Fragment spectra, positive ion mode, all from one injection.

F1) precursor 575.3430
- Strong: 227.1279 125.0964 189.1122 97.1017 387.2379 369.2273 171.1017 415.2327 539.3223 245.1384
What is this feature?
Best ion formula, uncertain: C29H51O11+. Retention 335 s.
Fragment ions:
- 539.3223 C29H47O9+ loss of 2 H2O
- 415.2327 C21H35O8+
- 387.2379 C20H35O7+
- 369.2273 C20H33O6+
- 245.1384 C12H21O5+
- 227.1279 C12H19O4+
- 189.1122 C9H17O4+
- 171.1017 C9H15O3+
- 125.0964 C8H13O+
- 97.1017 C7H13+

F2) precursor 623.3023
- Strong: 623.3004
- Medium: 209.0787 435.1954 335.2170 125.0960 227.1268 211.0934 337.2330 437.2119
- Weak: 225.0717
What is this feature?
Low-mass fragments fit 125.0960 C8H13O+. Retention 336 s.

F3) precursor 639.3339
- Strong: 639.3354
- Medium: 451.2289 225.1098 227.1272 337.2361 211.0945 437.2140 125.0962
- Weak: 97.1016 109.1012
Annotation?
Likely formula C31H52O12 ([M+Na]+, ion C31H52NaO12+). Likely class: Glycerolipids. (p = 0.93). Retention 337 s.
Fragment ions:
- 639.3354 C31H52NaO12+ (precursor)
- 337.2361 C18H34NaO4+
- 225.1098 C10H18NaO4+
- 211.0945 C9H16NaO4+
- 125.0962 C8H13O+
- 109.1012 C8H13+
- 97.1016 C7H13+

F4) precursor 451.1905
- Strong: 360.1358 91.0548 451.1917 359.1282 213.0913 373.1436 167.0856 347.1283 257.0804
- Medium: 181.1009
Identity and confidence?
Mass differences fit C6H6 to 373.1436. Low-mass fragments fit 91.0548 C7H7+. Commonly read as 91.0548 (benzyl or tropylium), though other structures fit. Retention 339 s.

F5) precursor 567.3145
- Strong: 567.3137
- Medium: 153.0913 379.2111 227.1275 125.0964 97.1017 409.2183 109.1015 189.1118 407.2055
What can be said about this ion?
Low-mass fragments fit 153.0913 C9H13O2+, 125.0964 C8H13O+, 109.1015 C8H13+, 97.1017 C7H13+. Retention 340 s.

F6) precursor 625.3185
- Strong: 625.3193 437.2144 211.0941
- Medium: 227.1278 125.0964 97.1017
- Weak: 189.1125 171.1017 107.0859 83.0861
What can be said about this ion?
Best ion formula, uncertain: C30H50NaO12+. Retention 340 s.
Fragment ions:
- 625.3193 C30H50NaO12+ (precursor)
- 437.2144 C21H34NaO8+
- 227.1278 C12H19O4+
- 211.0941 C9H16NaO4+
- 189.1125 C9H17O4+
- 171.1017 C9H15O3+
- 125.0964 C8H13O+
- 107.0859 C8H11+
- 97.1017 C7H13+
- 83.0861 C6H11+

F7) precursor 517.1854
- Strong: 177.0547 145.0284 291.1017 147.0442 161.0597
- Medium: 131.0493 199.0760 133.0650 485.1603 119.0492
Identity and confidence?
Best ion formula, uncertain: C30H29O8+. (p = 0.84). Retention 340 s.
Fragment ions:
- 485.1603 C29H25O7+ loss of CH4O
- 291.1017 C19H15O3+
- 199.0760 C13H11O2+
- 177.0547 C10H9O3+
- 161.0597 C10H9O2+
- 147.0442 C9H7O2+
- 145.0284 C9H5O2+
- 133.0650 C9H9O+
- 131.0493 C9H7O+
- 119.0492 C8H7O+

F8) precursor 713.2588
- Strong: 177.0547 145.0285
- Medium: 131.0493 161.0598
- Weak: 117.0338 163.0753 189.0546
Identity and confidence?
Tentatively Boehmenan, COc1cc(C=CC(=O)OCCCc2cc(OC)c3c(c2)C(COC(=O)C=Cc2ccc(O)c(OC)c2)C(c2ccc(O)c(OC)c2)O3)ccc1O or a related isomer (C40H40O12, [M+H]+). (p = 0.51). Retention 341 s.
Fragment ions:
- 177.0547 C10H9O3+
- 163.0753 C10H11O2+
- 161.0598 C10H9O2+
- 145.0285 C9H5O2+
- 131.0493 C9H7O+
- 117.0338 C8H5O+
Structure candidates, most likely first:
- COc1cc(C=CC(=O)OCCCc2ccc(OC)c3c2C(COC(=O)C=Cc2ccc(O)c(OC)c2)C(c2ccc(O)c(OC)c2)O3)ccc1O as [M+H]+ 0.15
- Boehmenan, COc1cc(C=CC(=O)OCCCc2cc(OC)c3c(c2)C(COC(=O)C=Cc2ccc(O)c(OC)c2)C(c2ccc(O)c(OC)c2)O3)ccc1O as [M+H]+ 0.13
- Erythro-carolignan E, COc1cc(C=CC(=O)OCCCc2ccc(OC(COC(=O)C=Cc3ccc(O)c(OC)c3)C(O)c3ccc(O)c(OC)c3)c(OC)c2)ccc1O as [M+H-H2O]+ 0.04
- other 0.68

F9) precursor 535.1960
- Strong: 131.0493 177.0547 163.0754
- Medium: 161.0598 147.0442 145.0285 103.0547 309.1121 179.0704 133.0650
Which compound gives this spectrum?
Best ion formula, uncertain: C30H31O9+. (p = 0.82). Retention 341 s.
Fragment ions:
- 309.1121 C19H17O4+
- 179.0704 C10H11O3+
- 177.0547 C10H9O3+
- 163.0754 C10H11O2+
- 161.0598 C10H9O2+
- 147.0442 C9H7O2+
- 145.0285 C9H5O2+
- 133.0650 C9H9O+
- 131.0493 C9H7O+
- 103.0547 C8H7+

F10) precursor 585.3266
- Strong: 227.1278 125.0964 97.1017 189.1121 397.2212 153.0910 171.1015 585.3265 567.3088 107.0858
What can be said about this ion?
Best ion formula, uncertain: C30H49O11+. Retention 341 s.
Fragment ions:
- 585.3265 C30H49O11+ (precursor)
- 227.1278 C12H19O4+
- 189.1121 C9H17O4+
- 171.1015 C9H15O3+
- 153.0910 C9H13O2+
- 125.0964 C8H13O+
- 107.0858 C8H11+
- 97.1017 C7H13+

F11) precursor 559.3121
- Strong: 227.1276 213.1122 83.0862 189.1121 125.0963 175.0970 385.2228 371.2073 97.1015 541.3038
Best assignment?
Mass differences fit H2O to 541.3038. Low-mass fragments fit 125.0963 C8H13O+, 97.1015 C7H13+. Retention 342 s.

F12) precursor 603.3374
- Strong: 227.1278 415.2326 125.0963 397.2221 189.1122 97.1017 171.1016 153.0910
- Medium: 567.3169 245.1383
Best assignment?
Best ion formula, uncertain: C30H51O12+. Retention 342 s.
Fragment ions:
- 567.3169 C30H47O10+ loss of 2 H2O
- 415.2326 C21H35O8+
- 397.2221 C21H33O7+
- 245.1383 C12H21O5+
- 227.1278 C12H19O4+
- 189.1122 C9H17O4+
- 171.1016 C9H15O3+
- 153.0910 C9H13O2+
- 125.0963 C8H13O+
- 97.1017 C7H13+

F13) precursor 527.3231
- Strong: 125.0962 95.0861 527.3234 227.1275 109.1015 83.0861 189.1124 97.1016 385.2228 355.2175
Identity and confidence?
Low-mass fragments fit 125.0962 C8H13O+, 109.1015 C8H13+, 97.1016 C7H13+, 95.0861 C7H11+, 83.0861 C6H11+. Retention 344 s.

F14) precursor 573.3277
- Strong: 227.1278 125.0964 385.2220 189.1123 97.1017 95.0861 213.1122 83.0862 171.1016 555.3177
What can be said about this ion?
Formula candidates: C29H49O11+, score 0.84; C30H45N4O7+, score 0.14. If C29H49O11+: fragment formulas: 555.3177 C29H47O10+, 385.2220 C20H33O7+, 227.1278 C12H19O4+, 213.1122 C11H17O4+, 189.1123 C9H17O4+, 171.1016 C9H15O3+, 125.0964 C8H13O+, 97.1017 C7H13+, 95.0861 C7H11+, 83.0862 C6H11+. Mass differences fit H2O to 555.3177. Retention 345 s.

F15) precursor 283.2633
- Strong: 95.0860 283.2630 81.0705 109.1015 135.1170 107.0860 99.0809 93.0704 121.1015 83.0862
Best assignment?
Likely formula C18H34O2 ([M+H]+, ion C18H35O2+). Likely class: Fatty Acyls. (p = 0.84). Retention 348 s.
Fragment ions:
- 283.2630 C18H35O2+ (precursor)
- 135.1170 C10H15+
- 121.1015 C9H13+
- 109.1015 C8H13+
- 107.0860 C8H11+
- 99.0809 C6H11O+
- 95.0860 C7H11+
- 93.0704 C7H9+
- 83.0862 C6H11+
- 81.0705 C6H9+

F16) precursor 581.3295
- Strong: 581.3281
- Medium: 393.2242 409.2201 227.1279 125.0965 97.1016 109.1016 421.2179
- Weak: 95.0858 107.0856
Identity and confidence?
Low-mass fragments fit 125.0965 C8H13O+, 109.1016 C8H13+, 107.0856 C8H11+, 97.1016 C7H13+, 95.0858 C7H11+. Retention 351 s.

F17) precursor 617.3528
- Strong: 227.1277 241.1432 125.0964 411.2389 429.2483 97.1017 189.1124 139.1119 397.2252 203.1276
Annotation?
Best ion formula, uncertain: C31H53O12+. Retention 351 s.
Fragment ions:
- 429.2483 C22H37O8+
- 411.2389 C22H35O7+
- 241.1432 C13H21O4+
- 227.1277 C12H19O4+
- 203.1276 C10H19O4+
- 189.1124 C9H17O4+
- 139.1119 C9H15O+
- 125.0964 C8H13O+
- 97.1017 C7H13+

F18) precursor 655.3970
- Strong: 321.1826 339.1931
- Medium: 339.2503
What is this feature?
Best ion formula, uncertain: C40H56NaO6+. (p = 0.75). Retention 355 s.
Fragment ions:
- 339.2503 C18H36NaO4+
- 339.1931 C20H28NaO3+
- 321.1826 C20H26NaO2+

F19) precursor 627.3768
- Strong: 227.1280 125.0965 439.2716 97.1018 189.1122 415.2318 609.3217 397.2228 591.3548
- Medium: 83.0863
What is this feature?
Low-mass fragments fit 125.0965 C8H13O+, 97.1018 C7H13+. Retention 357 s.

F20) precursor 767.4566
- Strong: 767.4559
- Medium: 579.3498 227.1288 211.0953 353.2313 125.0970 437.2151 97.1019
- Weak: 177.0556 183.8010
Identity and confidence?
Likely formula C39H68O13 ([M+Na]+, ion C39H68NaO13+). (p = 0.75). Retention 358 s.
Fragment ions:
- 767.4559 C39H68NaO13+ (precursor)
- 437.2151 C21H34NaO8+
- 353.2313 C18H34NaO5+
- 227.1288 C12H19O4+
- 211.0953 C9H16NaO4+
- 177.0556 C10H9O3+
- 125.0970 C8H13O+
- 97.1019 C7H13+

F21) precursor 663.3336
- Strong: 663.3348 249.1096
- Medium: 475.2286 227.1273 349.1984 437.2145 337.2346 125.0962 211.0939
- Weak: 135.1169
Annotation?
Likely formula C33H52O12 ([M+Na]+, ion C33H52NaO12+). Another ion of the same compound would help confirm this. (p = 0.76). Retention 359 s.
Fragment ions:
- 663.3348 C33H52NaO12+ (precursor)
- 437.2145 C21H34NaO8+
- 349.1984 C18H30NaO5+
- 249.1096 C12H18NaO4+
- 211.0939 C9H16NaO4+
- 135.1169 C10H15+
- 125.0962 C8H13O+

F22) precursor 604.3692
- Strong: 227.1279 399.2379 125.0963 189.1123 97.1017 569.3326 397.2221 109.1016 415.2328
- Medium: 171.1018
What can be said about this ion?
Best ion formula, uncertain: C30H54NO11+. Retention 359 s.
Fragment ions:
- 569.3326 C30H49O10+ loss of H2O + NH3
- 415.2328 C21H35O8+
- 399.2379 C21H35O7+
- 397.2221 C21H33O7+
- 227.1279 C12H19O4+
- 189.1123 C9H17O4+
- 171.1018 C9H15O3+
- 125.0963 C8H13O+
- 109.1016 C8H13+
- 97.1017 C7H13+

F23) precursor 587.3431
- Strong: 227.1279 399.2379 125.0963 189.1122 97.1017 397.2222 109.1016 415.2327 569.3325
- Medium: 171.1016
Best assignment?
Best ion formula, uncertain: C30H51O11+. (p = 0.62). Retention 359 s.
Fragment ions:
- 569.3325 C30H49O10+ loss of H2O
- 415.2327 C21H35O8+
- 399.2379 C21H35O7+
- 397.2222 C21H33O7+
- 227.1279 C12H19O4+
- 189.1122 C9H17O4+
- 171.1016 C9H15O3+
- 125.0963 C8H13O+
- 109.1016 C8H13+
- 97.1017 C7H13+

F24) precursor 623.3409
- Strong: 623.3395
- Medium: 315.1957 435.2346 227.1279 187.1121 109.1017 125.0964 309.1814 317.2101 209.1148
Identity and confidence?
Best ion formula, uncertain: C31H52NaO11+. The call may need more than this one scan. (p = 0.56). Retention 361 s.
Fragment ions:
- 623.3395 C31H52NaO11+ (precursor)
- 317.2101 C18H30NaO3+
- 315.1957 C20H27O3+
- 227.1279 C12H19O4+
- 209.1148 C10H18NaO3+
- 187.1121 C13H15O+
- 125.0964 C8H13O+
- 109.1017 C8H13+

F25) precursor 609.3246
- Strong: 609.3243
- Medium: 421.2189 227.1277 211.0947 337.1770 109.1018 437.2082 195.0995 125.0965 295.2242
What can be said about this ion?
Ion formula C30H50NaO11+; adduct and structure open. Another ion of the same compound would help confirm this. (p = 0.96). Retention 363 s.
Fragment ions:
- 609.3243 C30H50NaO11+ (precursor)
- 295.2242 C16H32NaO3+
- 227.1277 C12H19O4+
- 211.0947 C9H16NaO4+
- 195.0995 C9H16NaO3+
- 125.0965 C8H13O+
- 109.1018 C8H13+

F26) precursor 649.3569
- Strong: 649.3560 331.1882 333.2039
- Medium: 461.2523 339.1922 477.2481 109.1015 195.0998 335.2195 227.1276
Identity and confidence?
Low-mass fragments fit 109.1015 C8H13+. Retention 366 s.

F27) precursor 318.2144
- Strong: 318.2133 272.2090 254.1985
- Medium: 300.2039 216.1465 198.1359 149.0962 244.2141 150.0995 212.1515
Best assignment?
Mass differences fit H2O to 300.2039, CH2O2 to 272.2090, CH2O2 + H2O to 254.1985, C2H2O3 to 244.2141. Low-mass fragments fit 149.0962 C10H13O+. Retention 367 s.

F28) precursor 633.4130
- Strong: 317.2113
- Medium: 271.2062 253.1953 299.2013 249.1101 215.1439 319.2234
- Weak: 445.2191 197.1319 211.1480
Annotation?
Best ion formula, uncertain: C40H57O6+. (p = 0.57). Retention 368 s.
Fragment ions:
- 317.2113 C20H29O3+
- 299.2013 C20H27O2+
- 271.2062 C19H27O+
- 253.1953 C19H25+
- 215.1439 C15H19O+

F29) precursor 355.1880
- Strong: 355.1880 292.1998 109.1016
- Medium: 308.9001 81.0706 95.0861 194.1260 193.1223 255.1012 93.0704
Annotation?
Ion formula C20H28NaO4+; adduct and structure open. Another ion of the same compound would help confirm this. (p = 0.93). Retention 369 s.
Fragment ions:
- 355.1880 C20H28NaO4+ (precursor)
- 193.1223 C12H17O2+
- 109.1016 C8H13+
- 95.0861 C7H11+
- 93.0704 C7H9+
- 81.0706 C6H9+

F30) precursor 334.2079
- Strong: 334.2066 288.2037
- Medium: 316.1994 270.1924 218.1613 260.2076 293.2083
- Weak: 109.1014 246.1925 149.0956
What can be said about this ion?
Mass differences fit CH2O2 to 288.2037, CH2O2 + H2O to 270.1924, C2H2O3 to 260.2076. Low-mass fragments fit 109.1014 C8H13+. Retention 370 s.

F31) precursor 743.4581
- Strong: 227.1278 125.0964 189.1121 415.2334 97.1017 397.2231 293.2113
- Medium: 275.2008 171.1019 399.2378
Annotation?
Low-mass fragments fit 171.1019 C9H15O3+, 125.0964 C8H13O+, 97.1017 C7H13+. Retention 370 s.

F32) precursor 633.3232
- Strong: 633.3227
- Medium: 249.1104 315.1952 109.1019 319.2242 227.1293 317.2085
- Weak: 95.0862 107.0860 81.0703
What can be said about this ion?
Low-mass fragments fit 107.0860 C8H11+, 81.0703 C6H9+. Retention 372 s.

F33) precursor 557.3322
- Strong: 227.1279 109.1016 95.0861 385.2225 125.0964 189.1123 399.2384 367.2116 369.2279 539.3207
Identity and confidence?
Best ion formula, uncertain: C29H49O10+. (p = 0.81). Retention 372 s.
Fragment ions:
- 399.2384 C21H35O7+
- 385.2225 C20H33O7+
- 369.2279 C20H33O6+
- 367.2116 C20H31O6+
- 227.1279 C12H19O4+
- 189.1123 C9H17O4+
- 125.0964 C8H13O+
- 109.1016 C8H13+
- 95.0861 C7H11+

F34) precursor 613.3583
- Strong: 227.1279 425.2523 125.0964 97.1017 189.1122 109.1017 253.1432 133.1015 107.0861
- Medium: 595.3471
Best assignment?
Likely formula C32H52O11 ([M+H]+, ion C32H53O11+). (p = 0.86). Retention 372 s.
Fragment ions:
- 253.1432 C14H21O4+
- 227.1279 C12H19O4+
- 189.1122 C9H17O4+
- 133.1015 C10H13+
- 125.0964 C8H13O+
- 109.1017 C8H13+
- 107.0861 C8H11+
- 97.1017 C7H13+

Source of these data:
Organism: Mus musculus
Mass spectrometer: Q Exactive
Study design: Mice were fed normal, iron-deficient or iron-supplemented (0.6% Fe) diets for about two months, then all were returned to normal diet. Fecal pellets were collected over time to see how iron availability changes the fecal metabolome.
Material: feces
Extract: methanol-water (4:1)
Method: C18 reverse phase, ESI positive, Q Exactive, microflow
Dataset: 09182020 Mouse diet study microflow
Repository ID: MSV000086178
